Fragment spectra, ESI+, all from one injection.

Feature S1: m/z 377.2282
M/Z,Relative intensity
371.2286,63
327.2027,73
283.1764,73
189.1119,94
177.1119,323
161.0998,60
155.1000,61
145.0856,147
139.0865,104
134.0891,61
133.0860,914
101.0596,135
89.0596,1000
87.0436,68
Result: Candidate ion formulas, none certain: C17H33N2O7+ 0.41. Low-mass fragments fit 145.0856 C7H13O3+, 139.0865 C7H11N2O+, 133.0860 C6H13O3+, 101.0596 C5H9O2+, 89.0596 C4H9O2+, 87.0436 C4H7O2+. RT 2.9 min.

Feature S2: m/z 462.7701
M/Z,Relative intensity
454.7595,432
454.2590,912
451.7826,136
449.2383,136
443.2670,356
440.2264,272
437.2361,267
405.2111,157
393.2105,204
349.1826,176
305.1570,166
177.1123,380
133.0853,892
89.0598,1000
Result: Low-mass fragments fit 89.0598 C4H9O2+. RT 3.1 min.

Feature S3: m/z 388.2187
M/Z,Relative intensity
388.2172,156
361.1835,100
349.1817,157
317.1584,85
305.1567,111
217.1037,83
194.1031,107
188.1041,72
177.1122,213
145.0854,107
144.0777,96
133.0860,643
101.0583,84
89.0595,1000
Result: Low-mass fragments fit 133.0860 C6H13O3+, 89.0595 C4H9O2+. RT 2.9 min.

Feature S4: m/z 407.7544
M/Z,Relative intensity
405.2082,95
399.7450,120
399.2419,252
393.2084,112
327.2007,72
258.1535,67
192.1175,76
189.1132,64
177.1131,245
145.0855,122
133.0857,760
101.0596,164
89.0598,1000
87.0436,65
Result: Low-mass fragments fit 133.0857 C6H13O3+, 101.0596 C5H9O2+, 89.0598 C4H9O2+, 87.0436 C4H7O2+. RT 2.9 min.

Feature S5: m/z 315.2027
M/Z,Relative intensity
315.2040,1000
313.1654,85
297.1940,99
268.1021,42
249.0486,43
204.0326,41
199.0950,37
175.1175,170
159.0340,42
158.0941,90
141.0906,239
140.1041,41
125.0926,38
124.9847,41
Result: Tentative composition C14H27N4O4+. This scan alone may not settle the call. RT 2.1 min.

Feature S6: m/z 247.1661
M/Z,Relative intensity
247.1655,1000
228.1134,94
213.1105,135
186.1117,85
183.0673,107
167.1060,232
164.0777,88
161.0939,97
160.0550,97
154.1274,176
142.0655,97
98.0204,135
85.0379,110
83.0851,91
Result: Low-mass fragments fit 83.0851 C6H11+. RT 2.4 min.

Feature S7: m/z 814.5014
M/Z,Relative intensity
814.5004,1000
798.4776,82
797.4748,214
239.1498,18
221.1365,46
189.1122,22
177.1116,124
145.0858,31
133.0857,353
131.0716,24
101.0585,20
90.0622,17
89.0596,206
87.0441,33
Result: Tentative composition C35H76NO19+. This scan alone may not settle the call. Estimated probability 0.73. RT 2.9 min.
Candidates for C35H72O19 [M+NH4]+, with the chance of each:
- OCCOCCOCCOCCOCC(COCCOCCOCCO)(COCCOCCOCCOCCO)COCCOCCOCCOCCO 0.24
- something else 0.76
Assigned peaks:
- 87.0441 C4H7O2+
- 89.0596 C4H9O2+
- 133.0857 C6H13O3+
- 145.0858 C7H13O3+
- 177.1116 C8H17O4+
- 189.1122 C9H17O4+
- 239.1498 C10H23O6+
- 797.4748 C35H73O19+ (NH3 lost)
- 814.5004 C35H76NO19+ (precursor)

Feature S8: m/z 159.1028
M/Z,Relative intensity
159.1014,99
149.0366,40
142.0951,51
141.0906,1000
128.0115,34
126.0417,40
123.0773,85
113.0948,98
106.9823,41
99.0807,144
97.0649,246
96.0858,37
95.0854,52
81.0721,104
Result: Neutral losses: C2H4O2 to 99.0807. Low-mass fragments fit 99.0807 C6H11O+, 97.0649 C6H9O+, 95.0854 C7H11+. RT 1.0 min.

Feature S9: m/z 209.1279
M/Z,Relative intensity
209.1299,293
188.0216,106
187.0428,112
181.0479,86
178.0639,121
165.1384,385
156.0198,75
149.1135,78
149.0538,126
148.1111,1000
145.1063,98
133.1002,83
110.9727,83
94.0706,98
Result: Tentative composition C11H17N2O2+. Estimated probability 0.61. RT 1.0 min.
Assigned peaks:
- 133.1002 C10H13+ (CH4N2O2 lost)
- 148.1111 C10H14N+ (CH3NO2 lost)
- 165.1384 C10H17N2+ (CO2 lost)
- 209.1299 C11H17N2O2+ (precursor)

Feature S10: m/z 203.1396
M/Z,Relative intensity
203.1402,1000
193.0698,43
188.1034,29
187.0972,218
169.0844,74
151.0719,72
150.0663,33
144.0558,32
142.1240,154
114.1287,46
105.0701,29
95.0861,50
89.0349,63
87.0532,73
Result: Ion formula C9H19N2O3+; adduct and structure open. This scan alone may not settle the call. RT 2.1 min.

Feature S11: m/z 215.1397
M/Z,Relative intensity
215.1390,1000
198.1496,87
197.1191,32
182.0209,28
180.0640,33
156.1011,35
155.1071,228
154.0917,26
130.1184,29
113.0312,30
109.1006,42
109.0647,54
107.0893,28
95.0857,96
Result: Tentative composition C10H19N2O3+. This scan alone may not settle the call. RT 2.1 min.

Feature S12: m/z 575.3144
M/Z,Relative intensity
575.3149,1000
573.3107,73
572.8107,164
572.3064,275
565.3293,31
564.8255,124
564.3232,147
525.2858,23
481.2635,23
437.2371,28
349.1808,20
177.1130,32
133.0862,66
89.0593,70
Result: Low-mass fragments fit 133.0862 C6H13O3+, 89.0593 C4H9O2+. RT 3.2 min.

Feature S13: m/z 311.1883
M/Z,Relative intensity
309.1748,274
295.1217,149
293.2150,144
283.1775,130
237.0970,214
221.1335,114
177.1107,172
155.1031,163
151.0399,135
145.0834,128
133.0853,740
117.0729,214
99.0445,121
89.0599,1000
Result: Low-mass fragments fit 99.0445 C5H7O2+, 89.0599 C4H9O2+. RT 2.7 min.

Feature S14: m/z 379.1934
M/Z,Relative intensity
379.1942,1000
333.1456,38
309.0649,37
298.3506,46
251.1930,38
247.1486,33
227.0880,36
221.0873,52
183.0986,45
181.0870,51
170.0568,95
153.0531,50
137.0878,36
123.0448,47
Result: Tentative composition C15H32NaO9+. This ion alone may not settle the call. RT 1.8 min.

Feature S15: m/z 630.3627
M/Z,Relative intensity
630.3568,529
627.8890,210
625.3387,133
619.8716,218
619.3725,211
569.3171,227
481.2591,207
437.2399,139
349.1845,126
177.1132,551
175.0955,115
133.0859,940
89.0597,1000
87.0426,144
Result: Low-mass fragments fit 133.0859 C6H13O3+, 89.0597 C4H9O2+. RT 3.4 min.

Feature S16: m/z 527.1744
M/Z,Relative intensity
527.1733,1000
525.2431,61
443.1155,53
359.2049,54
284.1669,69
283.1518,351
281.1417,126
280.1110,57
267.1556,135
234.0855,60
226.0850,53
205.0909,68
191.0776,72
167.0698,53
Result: Tentative composition C22H32NaO13+. This scan alone may not settle the call. RT 2.2 min.

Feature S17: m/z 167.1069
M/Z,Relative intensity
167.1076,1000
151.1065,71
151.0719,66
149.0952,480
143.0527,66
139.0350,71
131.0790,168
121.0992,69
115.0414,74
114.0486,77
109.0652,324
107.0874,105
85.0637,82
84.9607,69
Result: Ion C10H15O2+, likely [M+H]+ of C10H14O2; structure open. RT 2.4 min.

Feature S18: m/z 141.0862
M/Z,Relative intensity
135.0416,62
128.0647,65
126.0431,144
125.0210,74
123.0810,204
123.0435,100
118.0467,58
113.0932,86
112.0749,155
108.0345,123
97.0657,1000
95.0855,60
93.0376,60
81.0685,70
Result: Not annotated. RT 1.1 min.

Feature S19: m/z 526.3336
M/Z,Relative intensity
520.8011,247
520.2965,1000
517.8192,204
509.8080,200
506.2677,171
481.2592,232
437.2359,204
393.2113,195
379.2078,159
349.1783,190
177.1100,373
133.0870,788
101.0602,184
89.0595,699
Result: Low-mass fragments fit 101.0602 C5H9O2+, 89.0595 C4H9O2+. RT 3.2 min.

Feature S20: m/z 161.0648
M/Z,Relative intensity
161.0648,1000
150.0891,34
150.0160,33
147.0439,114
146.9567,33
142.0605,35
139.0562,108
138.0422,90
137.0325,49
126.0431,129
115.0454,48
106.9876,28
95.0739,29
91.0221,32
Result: Unknown. RT 1.5 min.

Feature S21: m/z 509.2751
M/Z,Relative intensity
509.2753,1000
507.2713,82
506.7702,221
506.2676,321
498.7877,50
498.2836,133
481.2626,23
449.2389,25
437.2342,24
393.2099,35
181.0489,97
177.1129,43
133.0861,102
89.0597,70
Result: Low-mass fragments fit 133.0861 C6H13O3+, 89.0597 C4H9O2+. RT 3.1 min.

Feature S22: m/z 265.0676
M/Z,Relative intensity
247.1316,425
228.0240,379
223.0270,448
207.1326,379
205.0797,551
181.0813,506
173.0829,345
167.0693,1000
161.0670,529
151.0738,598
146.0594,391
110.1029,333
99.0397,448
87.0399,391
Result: Ion formula C11H14NaO6+; adduct and structure open. This ion alone may not settle the call. RT 1.1 min.

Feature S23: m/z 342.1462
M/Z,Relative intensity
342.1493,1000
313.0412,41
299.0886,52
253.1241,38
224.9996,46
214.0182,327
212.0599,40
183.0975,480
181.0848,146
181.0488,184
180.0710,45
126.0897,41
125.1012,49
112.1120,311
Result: Tentative composition C15H24N3O4S+. This scan alone may not settle the call. RT 1.0 min.

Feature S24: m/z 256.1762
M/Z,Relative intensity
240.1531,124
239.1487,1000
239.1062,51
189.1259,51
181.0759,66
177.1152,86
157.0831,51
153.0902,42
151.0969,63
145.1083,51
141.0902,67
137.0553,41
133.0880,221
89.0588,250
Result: Ion formula C10H26NO6+; adduct and structure open. This scan alone may not settle the call. Estimated probability 0.92. RT 0.9 min.
Assigned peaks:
- 89.0588 C4H9O2+
- 141.0902 C8H13O2+
- 151.0969 C6H15O4+
- 153.0902 C9H13O2+
- 239.1487 C10H23O6+ (NH3 lost)

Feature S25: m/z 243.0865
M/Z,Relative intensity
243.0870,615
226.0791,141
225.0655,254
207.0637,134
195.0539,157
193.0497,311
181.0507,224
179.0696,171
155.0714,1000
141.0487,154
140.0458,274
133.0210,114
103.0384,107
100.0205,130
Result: Ion formula C11H15O6+; adduct and structure open. This scan alone may not settle the call. RT 1.2 min.

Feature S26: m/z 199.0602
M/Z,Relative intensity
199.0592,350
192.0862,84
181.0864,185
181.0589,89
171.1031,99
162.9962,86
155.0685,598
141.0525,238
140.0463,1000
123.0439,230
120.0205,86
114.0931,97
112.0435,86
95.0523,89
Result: [M+H]+ of C9H10O5; best candidate, uncertain: Syringic acid, COc1cc(C(=O)O)cc(OC)c1O. Class: Benzene and substituted derivatives. Estimated probability 0.58. RT 1.0 min.
Candidates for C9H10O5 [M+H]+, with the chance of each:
- Syringic acid, COc1cc(C(=O)O)cc(OC)c1O 0.58
- 3-Hydroxy-4,5-dimethoxybenzoic acid, COc1cc(C(=O)O)cc(O)c1OC 0.12
- something else 0.30
Assigned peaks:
- 123.0439 C7H7O2+ (C2H4O3 lost)
- 140.0463 C7H8O3+•
- 199.0592 C9H11O5+ (precursor)

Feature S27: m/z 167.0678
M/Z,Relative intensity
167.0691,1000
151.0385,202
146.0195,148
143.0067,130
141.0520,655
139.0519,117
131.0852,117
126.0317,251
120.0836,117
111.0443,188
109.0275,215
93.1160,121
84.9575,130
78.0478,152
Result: Low-mass fragments fit 111.0443 C6H7O2+. RT 1.7 min.

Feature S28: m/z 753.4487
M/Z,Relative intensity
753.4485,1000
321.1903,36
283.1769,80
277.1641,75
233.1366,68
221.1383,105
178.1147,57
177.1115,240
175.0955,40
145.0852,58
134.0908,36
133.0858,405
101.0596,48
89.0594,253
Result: Tentative composition C33H69O18+. Estimated probability 0.56. RT 2.9 min.
Assigned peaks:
- 89.0594 C4H9O2+
- 101.0596 C5H9O2+
- 133.0858 C6H13O3+
- 145.0852 C7H13O3+
- 175.0955 C8H15O4+
- 177.1115 C8H17O4+
- 221.1383 C10H21O5+
- 277.1641 C13H25O6+
- 321.1903 C15H29O7+
- 753.4485 C33H69O18+ (precursor)

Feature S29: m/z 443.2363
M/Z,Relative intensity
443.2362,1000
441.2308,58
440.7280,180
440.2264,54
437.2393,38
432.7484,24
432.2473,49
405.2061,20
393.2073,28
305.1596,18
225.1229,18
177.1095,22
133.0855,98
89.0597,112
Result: Low-mass fragments fit 89.0597 C4H9O2+. RT 3.0 min.
